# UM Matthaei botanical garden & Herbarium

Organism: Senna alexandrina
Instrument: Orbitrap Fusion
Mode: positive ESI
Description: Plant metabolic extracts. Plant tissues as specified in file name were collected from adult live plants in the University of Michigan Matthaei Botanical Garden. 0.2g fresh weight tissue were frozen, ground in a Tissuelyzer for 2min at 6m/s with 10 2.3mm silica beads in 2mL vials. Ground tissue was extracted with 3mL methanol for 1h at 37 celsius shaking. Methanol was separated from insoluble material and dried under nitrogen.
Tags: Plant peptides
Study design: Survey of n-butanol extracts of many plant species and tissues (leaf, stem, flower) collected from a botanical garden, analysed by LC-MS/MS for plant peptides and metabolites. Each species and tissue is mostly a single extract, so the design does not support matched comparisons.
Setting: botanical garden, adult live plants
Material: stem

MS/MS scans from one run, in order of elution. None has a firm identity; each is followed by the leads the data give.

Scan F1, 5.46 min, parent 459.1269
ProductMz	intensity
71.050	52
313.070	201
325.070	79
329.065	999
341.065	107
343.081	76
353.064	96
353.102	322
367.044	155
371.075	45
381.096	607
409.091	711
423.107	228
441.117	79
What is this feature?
Best ion formula, uncertain: C23H23O10+. This scan alone may not settle the call.

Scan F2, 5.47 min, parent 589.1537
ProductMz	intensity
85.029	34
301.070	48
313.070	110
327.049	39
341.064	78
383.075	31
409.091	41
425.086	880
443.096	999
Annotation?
C28H29O14+; most likely C28H28O14 as [M+H]+. No structure assigned.

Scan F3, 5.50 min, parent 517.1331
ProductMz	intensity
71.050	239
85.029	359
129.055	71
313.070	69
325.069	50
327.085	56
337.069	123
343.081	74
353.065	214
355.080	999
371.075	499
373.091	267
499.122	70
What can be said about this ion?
Ion formula C25H25O12+; adduct and structure open.

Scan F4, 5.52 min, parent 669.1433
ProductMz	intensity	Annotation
105.034	35
207.065	158	C11H11O4+
287.054	999	C15H11O6+
301.070	426	C16H13O6+
What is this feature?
Best ion formula, uncertain: C32H29O16+. This scan alone may not settle the call.

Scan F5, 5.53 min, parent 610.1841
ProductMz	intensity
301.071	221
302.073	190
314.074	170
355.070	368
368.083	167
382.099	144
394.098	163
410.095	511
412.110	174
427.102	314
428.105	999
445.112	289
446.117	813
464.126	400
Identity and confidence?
Ion formula C28H33O15+; adduct and structure open. The selected precursor is its M+1 isotope peak.

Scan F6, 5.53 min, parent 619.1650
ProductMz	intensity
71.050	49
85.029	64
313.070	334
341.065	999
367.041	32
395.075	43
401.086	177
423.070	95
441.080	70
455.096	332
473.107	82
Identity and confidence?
C29H31O15+; most likely C29H30O15 as [M+H]+. No structure assigned.

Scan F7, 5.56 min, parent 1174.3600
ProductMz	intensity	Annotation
85.029	260	C4H5O2+
129.054	228	C6H9O3+
147.065	129	C6H11O4+
271.059	999	C15H11O5+
1085.259	35
Which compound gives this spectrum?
Tentatively Rhoifolin, CC1OC(OC2C(Oc3cc(O)c4c(=O)cc(-c5ccc(O)cc5)oc4c3)OC(CO)C(O)C2O)C(O)C(O)C1O or a related isomer (C27H30O14, [2M+NH4]+). Class: Flavonoids. Another ion of the same compound would help confirm this.

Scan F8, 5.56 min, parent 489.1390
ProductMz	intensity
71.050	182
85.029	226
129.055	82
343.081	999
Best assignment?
C24H25O11+; most likely C24H24O11 as [M+H]+. No structure assigned.

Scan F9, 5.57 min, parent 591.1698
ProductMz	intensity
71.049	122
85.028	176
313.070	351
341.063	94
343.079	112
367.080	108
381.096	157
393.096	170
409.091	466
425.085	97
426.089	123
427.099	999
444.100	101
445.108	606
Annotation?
C28H31O14+; most likely C28H30O14 as [M+H]+. No structure assigned.

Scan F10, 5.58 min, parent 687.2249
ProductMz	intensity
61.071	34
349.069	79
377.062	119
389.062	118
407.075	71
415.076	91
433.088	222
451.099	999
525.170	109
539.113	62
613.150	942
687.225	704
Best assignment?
Ion formula C32H40NaO15+; adduct and structure open. Another ion of the same compound would help confirm this.

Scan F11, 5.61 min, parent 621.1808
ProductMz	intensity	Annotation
85.029	98	C4H5O2+
313.070	159
329.065	122
341.065	99	C18H13O7+
343.081	999
353.065	153
383.075	83
397.091	121
399.070	236
415.102	260	C21H19O9+
425.086	363	C22H17O9+
443.096	752	C22H19O10+
457.112	135	C23H21O10+
475.123	337	C23H23O11+
Best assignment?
C29H33O15+; most likely C29H32O15 as [M+H]+. No structure assigned. Class: Flavonoids.

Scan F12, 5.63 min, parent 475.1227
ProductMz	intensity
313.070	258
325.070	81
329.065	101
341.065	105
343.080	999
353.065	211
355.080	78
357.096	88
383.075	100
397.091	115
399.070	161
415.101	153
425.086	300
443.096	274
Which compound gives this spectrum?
C23H23O11+; most likely C23H22O11 as [M+H]+. No structure assigned.

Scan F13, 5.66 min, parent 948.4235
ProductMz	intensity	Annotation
120.081	270	C8H10N+
136.075	344	C8H10NO+
159.091	240	C10H11N2+
181.097	102	C9H13N2O2+
188.070	889	C11H10NO2+
205.097	999	C11H13N2O2+
257.127	441	C13H15N5O+•
276.133	170	C12H16N6O2+•
285.123	353	C16H17N2O3+
302.149	508	C14H18N6O2+•
314.149	108	C15H18N6O2+•
373.185	272	C18H29O8+
489.214	105
560.248	133
What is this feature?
C49H58N9O11+; most likely C49H57N9O11 as [M+H]+. No structure assigned.

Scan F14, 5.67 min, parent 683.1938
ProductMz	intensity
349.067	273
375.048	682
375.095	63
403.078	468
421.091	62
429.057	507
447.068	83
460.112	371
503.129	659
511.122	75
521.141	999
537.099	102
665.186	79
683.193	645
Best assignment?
Best ion formula, uncertain: C32H36NaO15+. Another ion of the same compound would help confirm this.

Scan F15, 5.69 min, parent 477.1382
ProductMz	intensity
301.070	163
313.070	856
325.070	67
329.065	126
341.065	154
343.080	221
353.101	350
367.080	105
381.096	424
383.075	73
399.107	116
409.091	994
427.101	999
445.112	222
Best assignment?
C23H25O11+; most likely C23H24O11 as [M+H]+. No structure assigned.

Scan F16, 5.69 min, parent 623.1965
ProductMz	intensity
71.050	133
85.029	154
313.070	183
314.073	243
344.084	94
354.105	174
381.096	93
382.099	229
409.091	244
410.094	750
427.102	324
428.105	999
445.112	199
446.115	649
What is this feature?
C29H35O15+; most likely C29H34O15 as [M+H]+. No structure assigned. Some main peaks are unassigned, so the spectrum may be mixed.

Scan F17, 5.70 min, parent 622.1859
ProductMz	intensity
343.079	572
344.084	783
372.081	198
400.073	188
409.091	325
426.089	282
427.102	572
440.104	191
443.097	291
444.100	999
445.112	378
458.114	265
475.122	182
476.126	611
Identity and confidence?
Best ion formula, uncertain: C29H33O15+. The selected precursor is its M+1 isotope peak.

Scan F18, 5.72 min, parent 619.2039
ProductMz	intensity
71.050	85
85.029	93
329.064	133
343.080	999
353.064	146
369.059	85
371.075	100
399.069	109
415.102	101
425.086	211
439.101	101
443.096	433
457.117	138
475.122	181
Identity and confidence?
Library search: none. Formula: undetermined. Small ions: 85.029 C4H5O2+, 71.050 C4H7O+.

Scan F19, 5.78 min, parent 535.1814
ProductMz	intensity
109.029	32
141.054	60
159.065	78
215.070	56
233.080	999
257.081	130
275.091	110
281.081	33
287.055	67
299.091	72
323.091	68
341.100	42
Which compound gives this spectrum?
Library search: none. Ranked ion formulas (unconfirmed): C27H27N4O8+ (score 0.16, explains 89%). Small ions: 159.065 C7H11O4+, 141.054 C7H9O3+.

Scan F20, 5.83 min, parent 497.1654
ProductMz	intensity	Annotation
69.034	79	C4H5O+
85.029	193	C4H5O2+
97.029	48	C5H5O2+
99.044	47	C5H7O2+
105.019	48	C3H5O4+
109.029	115	C6H5O2+
127.039	280	C6H7O3+
145.049	61	C6H9O4+
159.028	123	C6H7O5+
173.097	59	C12H13O+
201.090	285
231.048	48
233.117	919	C14H17O3+
249.112	999	C14H17O4+
What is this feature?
Best ion formula, uncertain: C23H29O12+.

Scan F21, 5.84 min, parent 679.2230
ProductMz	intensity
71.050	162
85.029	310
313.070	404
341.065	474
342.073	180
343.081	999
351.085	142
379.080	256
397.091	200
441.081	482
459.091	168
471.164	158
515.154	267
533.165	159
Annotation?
C32H39O16+; most likely C32H38O16 as [M+H]+. No structure assigned.

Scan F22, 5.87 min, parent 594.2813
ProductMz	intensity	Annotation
82.920	63
138.091	188	C8H12NO+
166.086	999	C9H12NO2+
234.078	62
325.118	133	C18H17N2O4+
341.113	460	C18H17N2O5+
344.669	59
353.112	348	C16H19NO8+•
409.175	156	C23H25N2O5+
460.187	71	C26H26N3O5+
488.181	294
506.190	429
562.253	560
594.282	205	precursor
Which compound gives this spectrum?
Best ion formula, uncertain: C32H40N3O8+.

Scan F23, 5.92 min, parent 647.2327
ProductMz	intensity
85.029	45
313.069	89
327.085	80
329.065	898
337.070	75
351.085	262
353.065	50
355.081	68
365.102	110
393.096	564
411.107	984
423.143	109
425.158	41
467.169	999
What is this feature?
C32H39O14+; most likely C32H38O14 as [M+H]+. No structure assigned.

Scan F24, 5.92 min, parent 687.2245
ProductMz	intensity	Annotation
349.068	38
377.062	69
389.064	99	C20H14NaO7+
415.079	63
433.088	156
451.099	812	C22H20NaO9+
539.112	47
595.138	38
613.152	999	C28H30NaO14+ (C4H10O lost)
687.225	259	precursor
Which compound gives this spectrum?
C32H40NaO15+; most likely C32H40O15 as [M+Na]+. No structure assigned. Another ion of the same compound would help confirm this.

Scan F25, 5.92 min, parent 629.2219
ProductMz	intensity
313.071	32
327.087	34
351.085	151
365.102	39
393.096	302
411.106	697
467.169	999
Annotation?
C32H37O13+; most likely C32H36O13 as [M+H]+. No structure assigned.

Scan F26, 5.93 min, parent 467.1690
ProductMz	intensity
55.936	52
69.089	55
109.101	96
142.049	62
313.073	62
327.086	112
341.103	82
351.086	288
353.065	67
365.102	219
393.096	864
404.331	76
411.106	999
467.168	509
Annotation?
Best ion formula, uncertain: C26H27O8+.

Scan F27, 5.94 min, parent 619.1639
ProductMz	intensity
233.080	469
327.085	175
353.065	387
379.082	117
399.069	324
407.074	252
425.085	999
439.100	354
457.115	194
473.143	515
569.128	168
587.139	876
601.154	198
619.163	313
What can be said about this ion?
Ion formula C29H31O15+; adduct and structure open.

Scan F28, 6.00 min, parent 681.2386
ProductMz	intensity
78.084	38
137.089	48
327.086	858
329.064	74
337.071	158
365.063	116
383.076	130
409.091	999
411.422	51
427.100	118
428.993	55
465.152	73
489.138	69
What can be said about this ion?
Ion formula C32H41O16+; adduct and structure open. This scan alone may not settle the call.

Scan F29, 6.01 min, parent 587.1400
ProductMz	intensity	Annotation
83.050	61	C5H7O+
85.029	86	C4H5O2+
111.044	49	C6H7O2+
229.069	39
313.070	121
339.050	102	C18H11O7+
341.065	999	C18H13O7+
369.059	37
441.080	39
587.139	38	precursor
Annotation?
Best ion formula, uncertain: C28H27O14+.
